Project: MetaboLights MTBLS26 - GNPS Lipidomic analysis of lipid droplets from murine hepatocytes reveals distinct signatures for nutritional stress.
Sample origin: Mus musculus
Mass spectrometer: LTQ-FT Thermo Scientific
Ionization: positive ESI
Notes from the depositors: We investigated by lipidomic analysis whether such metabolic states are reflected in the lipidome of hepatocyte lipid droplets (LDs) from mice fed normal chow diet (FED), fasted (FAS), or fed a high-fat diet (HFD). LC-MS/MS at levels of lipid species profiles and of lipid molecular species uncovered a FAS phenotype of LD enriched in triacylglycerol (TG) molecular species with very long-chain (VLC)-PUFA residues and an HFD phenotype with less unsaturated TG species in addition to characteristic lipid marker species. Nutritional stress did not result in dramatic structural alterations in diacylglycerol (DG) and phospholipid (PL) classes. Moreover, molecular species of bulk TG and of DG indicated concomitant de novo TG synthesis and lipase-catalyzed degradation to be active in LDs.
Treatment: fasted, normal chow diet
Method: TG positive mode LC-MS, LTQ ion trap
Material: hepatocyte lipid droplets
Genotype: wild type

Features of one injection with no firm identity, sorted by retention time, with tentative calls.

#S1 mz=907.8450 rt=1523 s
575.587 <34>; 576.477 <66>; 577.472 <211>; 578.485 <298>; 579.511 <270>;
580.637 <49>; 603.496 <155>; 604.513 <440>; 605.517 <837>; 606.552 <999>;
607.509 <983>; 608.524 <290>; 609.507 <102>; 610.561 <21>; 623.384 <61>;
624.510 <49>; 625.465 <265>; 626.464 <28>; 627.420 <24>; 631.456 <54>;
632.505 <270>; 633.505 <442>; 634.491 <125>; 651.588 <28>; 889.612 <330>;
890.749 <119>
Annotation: Best ion formula, uncertain: C57H112NO6+. What was isolated is the M+1 isotope of that ion.

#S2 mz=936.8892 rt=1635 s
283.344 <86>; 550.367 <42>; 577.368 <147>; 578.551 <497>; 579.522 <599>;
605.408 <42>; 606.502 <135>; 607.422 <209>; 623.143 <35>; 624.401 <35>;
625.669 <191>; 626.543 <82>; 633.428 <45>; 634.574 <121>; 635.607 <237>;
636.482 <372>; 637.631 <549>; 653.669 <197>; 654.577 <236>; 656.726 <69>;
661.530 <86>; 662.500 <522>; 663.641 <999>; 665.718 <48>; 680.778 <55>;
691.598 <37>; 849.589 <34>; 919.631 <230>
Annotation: Best ion formula, uncertain: C59H118NO6+.

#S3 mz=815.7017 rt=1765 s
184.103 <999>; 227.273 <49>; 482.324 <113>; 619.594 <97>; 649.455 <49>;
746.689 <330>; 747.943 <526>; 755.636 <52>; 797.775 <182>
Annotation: Tentatively the lipid SM 42:1;O2 (C47H96N2O6P, [M]+).

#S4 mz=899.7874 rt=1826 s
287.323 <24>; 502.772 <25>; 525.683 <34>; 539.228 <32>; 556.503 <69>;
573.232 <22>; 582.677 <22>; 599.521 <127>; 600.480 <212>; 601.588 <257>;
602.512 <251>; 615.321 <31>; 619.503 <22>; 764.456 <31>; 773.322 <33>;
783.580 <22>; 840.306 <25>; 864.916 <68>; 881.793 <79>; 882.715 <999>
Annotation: Best ion formula, uncertain: C57H104NO6+. What was isolated is the M+1 isotope of that ion.

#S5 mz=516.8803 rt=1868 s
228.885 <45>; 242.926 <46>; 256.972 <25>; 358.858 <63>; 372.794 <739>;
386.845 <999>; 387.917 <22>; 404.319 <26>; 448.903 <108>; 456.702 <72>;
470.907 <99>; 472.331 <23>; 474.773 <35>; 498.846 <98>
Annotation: Reads as inorganic or metal-containing ion. Confidence 0.65.

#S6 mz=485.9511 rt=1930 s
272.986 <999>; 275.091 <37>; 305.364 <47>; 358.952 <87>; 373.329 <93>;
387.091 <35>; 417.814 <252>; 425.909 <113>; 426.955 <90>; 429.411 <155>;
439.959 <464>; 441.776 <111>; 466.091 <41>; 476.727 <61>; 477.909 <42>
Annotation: Reads as inorganic or metal-containing ion. Confidence 0.65.
